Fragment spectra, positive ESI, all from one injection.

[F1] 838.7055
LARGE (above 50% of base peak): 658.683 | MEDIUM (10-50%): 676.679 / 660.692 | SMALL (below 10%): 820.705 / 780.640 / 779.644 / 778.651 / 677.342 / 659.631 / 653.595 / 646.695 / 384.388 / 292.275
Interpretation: Likely formula C50H95NO8 ([M+H]+, ion C50H96NO8+). Likely class: Sphingolipids. A better scan would help confirm this. Retention time: 59.9 min.
Peak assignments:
  778.651 C47H88NO7+ (C3H8O lost)
  658.683 C45H88NO+

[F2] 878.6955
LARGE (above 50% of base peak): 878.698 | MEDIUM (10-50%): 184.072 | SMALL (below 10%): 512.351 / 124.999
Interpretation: Best ion formula, uncertain: C52H97NO7P+. A better scan would help confirm this. Retention time: 60.1 min.
Peak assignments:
  878.698 C52H97NO7P+ precursor
  184.072 C5H15NO4P+

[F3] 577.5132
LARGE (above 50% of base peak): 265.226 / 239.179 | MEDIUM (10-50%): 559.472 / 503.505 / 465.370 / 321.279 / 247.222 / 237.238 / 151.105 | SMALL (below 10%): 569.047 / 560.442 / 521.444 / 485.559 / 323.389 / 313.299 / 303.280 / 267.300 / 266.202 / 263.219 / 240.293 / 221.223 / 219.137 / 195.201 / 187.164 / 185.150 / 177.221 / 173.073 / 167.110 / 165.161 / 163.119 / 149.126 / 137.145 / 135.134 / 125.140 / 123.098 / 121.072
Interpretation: The ion is C37H69O4+. A better scan would help confirm this. Retention time: 60.1 min.

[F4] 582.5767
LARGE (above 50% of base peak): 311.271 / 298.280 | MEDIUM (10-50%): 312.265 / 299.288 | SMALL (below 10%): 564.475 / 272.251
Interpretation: Best ion formula, uncertain: C37H76NO3+. A better scan would help confirm this. Retention time: 60.2 min.

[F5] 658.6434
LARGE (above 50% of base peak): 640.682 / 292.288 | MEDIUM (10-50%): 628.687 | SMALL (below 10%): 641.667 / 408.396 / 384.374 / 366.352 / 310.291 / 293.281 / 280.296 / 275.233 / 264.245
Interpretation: The ion is C44H84NO2+. A better scan would help confirm this. Much of the strong signal is not assigned to this ion. Retention time: 60.2 min.

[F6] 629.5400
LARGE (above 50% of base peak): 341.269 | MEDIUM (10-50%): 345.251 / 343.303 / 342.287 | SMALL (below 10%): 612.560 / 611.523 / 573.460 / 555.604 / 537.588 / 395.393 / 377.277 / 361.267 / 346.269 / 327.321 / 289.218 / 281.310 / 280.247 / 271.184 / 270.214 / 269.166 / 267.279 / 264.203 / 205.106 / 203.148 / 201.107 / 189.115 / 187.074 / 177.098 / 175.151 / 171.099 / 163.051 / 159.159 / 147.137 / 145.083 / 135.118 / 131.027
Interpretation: Best ion formula, uncertain: C39H74NaO4+. Another ion of the same compound would help confirm this. Retention time: 60.3 min.

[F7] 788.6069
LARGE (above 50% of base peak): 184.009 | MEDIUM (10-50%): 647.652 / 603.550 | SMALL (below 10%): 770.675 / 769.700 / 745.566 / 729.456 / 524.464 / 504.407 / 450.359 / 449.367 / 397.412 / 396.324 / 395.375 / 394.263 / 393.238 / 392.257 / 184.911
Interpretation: Best ion formula, uncertain: C44H87NO8P+. A better scan would help confirm this. Retention time: 60.3 min.

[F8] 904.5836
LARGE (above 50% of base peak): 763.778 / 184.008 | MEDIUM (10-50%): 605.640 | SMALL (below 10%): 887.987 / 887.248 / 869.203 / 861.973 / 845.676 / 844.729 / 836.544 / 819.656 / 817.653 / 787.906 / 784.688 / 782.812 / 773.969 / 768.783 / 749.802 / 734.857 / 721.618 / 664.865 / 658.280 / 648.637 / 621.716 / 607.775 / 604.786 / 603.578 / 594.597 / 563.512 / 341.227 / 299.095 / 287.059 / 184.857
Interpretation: Best ion formula, uncertain: C47H87NO13P+. Much of the strong signal is not assigned to this ion. Retention time: 60.4 min.

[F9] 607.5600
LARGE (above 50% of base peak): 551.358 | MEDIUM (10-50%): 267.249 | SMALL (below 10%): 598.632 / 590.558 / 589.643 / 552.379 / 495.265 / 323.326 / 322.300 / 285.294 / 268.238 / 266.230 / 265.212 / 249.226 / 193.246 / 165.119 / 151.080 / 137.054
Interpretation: The ion is C39H75O4+. A better scan would help confirm this. Retention time: 60.5 min.

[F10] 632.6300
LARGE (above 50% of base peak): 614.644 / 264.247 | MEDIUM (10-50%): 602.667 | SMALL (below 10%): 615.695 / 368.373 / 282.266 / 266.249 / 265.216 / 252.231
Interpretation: The ion is C42H82NO2+. A better scan would help confirm this. Much of the strong signal is not assigned to this ion. Retention time: 60.6 min.

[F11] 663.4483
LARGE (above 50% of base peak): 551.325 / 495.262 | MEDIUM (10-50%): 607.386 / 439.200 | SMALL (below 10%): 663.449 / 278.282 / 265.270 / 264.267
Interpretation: Likely Tris(2,4-di-tert-butylphenyl)phosphate, CC(C)(C)c1ccc(OP(=O)(Oc2ccc(C(C)(C)C)cc2C(C)(C)C)Oc2ccc(C(C)(C)C)cc2C(C)(C)C)c(C(C)(C)C)c1 or a close isomer (C42H63O4P, [M+H]+). Likely class: Organic phosphoric acids and derivatives. Retention time: 60.7 min.
Structure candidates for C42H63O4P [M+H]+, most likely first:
  Tris(2,4-di-tert-butylphenyl)phosphate, CC(C)(C)c1ccc(OP(=O)(Oc2ccc(C(C)(C)C)cc2C(C)(C)C)Oc2ccc(C(C)(C)C)cc2C(C)(C)C)c(C(C)(C)C)c1: 0.40
  tris(3,5-ditert-butylphenyl) phosphate, CC(C)(C)c1cc(OP(=O)(Oc2cc(C(C)(C)C)cc(C(C)(C)C)c2)Oc2cc(C(C)(C)C)cc(C(C)(C)C)c2)cc(C(C)(C)C)c1: 0.04
  something else: 0.56
Peak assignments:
  663.449 C42H64O4P+ precursor
  607.386 C38H56O4P+ (C4H8 lost)
  551.325 C34H48O4P+
  495.262 C30H40O4P+
  439.200 C26H32O4P+

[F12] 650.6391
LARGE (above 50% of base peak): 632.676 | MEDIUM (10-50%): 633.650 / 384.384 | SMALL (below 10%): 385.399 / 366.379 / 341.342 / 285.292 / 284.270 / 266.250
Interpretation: Best ion formula, uncertain: C42H84NO3+. Retention time: 60.7 min.

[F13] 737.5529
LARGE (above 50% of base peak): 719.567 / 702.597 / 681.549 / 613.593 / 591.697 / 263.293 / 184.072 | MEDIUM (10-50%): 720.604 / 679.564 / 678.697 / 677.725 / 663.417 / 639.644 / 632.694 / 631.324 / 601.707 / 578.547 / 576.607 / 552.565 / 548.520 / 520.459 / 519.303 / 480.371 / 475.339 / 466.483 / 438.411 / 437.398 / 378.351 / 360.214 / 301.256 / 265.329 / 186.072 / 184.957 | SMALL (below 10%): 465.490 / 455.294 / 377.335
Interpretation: A weak lead: SM 37:5;O2, C42H77N2O6P, [M+H]+. Retention time: 60.7 min.

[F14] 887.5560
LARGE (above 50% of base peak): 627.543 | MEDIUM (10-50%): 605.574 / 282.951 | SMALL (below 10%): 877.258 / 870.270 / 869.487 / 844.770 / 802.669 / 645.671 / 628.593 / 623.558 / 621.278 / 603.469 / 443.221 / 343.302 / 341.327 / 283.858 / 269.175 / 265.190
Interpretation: A weak lead: PI 38:4, C47H83O13P, [M+H]+. A better scan would help confirm this. Retention time: 60.7 min.

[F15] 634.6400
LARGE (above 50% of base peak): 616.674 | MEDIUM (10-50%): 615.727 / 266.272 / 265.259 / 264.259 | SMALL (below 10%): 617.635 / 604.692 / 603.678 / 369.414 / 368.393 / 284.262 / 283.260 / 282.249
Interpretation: Likely inorganic or metal-containing ion. Retention time: 60.9 min.

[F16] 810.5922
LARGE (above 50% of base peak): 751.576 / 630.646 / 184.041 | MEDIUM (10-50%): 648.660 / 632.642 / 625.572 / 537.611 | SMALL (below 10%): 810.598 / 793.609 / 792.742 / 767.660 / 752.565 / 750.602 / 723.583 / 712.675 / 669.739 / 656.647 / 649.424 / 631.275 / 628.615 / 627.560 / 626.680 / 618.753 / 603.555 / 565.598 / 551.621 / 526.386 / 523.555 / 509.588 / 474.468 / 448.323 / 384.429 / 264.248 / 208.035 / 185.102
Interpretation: Best ion formula, uncertain: C46H85NO8P+. A better scan would help confirm this. Much of the strong signal is not assigned to this ion. Retention time: 61.0 min.

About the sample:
Sample origin: Homo sapiens
Mass spectrometer: LTQ Orbitrap Velos
Preparation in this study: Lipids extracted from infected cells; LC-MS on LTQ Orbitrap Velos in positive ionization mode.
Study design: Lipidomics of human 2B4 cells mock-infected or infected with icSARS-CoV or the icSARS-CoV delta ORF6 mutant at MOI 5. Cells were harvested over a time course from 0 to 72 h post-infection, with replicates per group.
Run details: material: cells; strain: 2B4; treatment: mock infection; dose: MOI 5; time: 24 h post-infection; method: lipidomics, positive ionization, LTQ Orbitrap Velos
Title: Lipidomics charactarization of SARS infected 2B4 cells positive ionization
